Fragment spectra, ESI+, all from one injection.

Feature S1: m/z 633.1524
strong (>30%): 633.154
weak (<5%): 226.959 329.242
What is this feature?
Reads as siloxane background ion. A better scan would help confirm this. RT = 570 s

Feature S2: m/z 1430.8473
strong (>30%): 204.088 [C8H14NO5+] 407.168 [C16H27N2O10+] 520.511
medium (5-30%): 126.056 [C6H8NO2+] 138.058 144.066 [C6H10NO3+] 186.076 [C8H12NO4+] 205.090 264.272 265.274 366.144 408.168 502.500 [C34H64NO+] 521.516 522.515 538.520 682.567 808.587 844.614 1006.671 1007.680 1209.762 [C58H113O25+]
weak (<5%): 168.068 503.510 683.563 766.575 845.624 862.614
What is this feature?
Tentatively i-Forssman d18:1/16:0, CCCCCCCCCCCCCC=CC(O)C(COC1OC(CO)C(OC2OC(CO)C(O)C(OC3OC(CO)C(O)C(OC4OC(CO)C(O)C(OC5OC(CO)C(O)C(O)C5NC(C)=O)C4NC(C)=O)C3O)C2O)C(O)C1O)NC(=O)CCCCCCCCCCCCCCC or a related isomer (C68H123N3O28, [M+H]+). Class: Sphingolipids. RT = 556 s.
Structure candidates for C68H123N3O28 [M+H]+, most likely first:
  Forssman d18:1/16:0, CCCCCCCCCCCCCC=CC(O)C(COC1OC(CO)C(OC2OC(CO)C(OC3OC(CO)C(O)C(OC4OC(CO)C(O)C(OC5OC(CO)C(O)C(O)C5NC(C)=O)C4NC(C)=O)C3O)C(O)C2O)C(O)C1O)NC(=O)CCCCCCCCCCCCCCC (19%)
  i-Forssman d18:1/16:0, CCCCCCCCCCCCCC=CC(O)C(COC1OC(CO)C(OC2OC(CO)C(O)C(OC3OC(CO)C(O)C(OC4OC(CO)C(O)C(OC5OC(CO)C(O)C(O)C5NC(C)=O)C4NC(C)=O)C3O)C2O)C(O)C1O)NC(=O)CCCCCCCCCCCCCCC (17%)
  CCCCCCCCCCCCCC=CC(O)C(COC1OC(CO)C(OC2OC(CO)C(OC3OC(CO)C(O)C(OC4OC(COC5OC(CO)C(O)C(O)C5NC(C)=O)C(O)C(O)C4NC(C)=O)C3O)C(O)C2O)C(O)C1O)NC(=O)CCCCCCCCCCCCCCC (4%)
  not listed (60%)

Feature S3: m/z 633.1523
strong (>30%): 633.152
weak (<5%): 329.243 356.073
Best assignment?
Reads as siloxane background ion. A better scan would help confirm this. RT = 569 s

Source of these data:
Source given for the study: food metagenome
Mass spectrometer: maXis
Sample: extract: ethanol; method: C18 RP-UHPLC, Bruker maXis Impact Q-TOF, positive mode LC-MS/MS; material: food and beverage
Data set: Global Foodomics dataset 3500
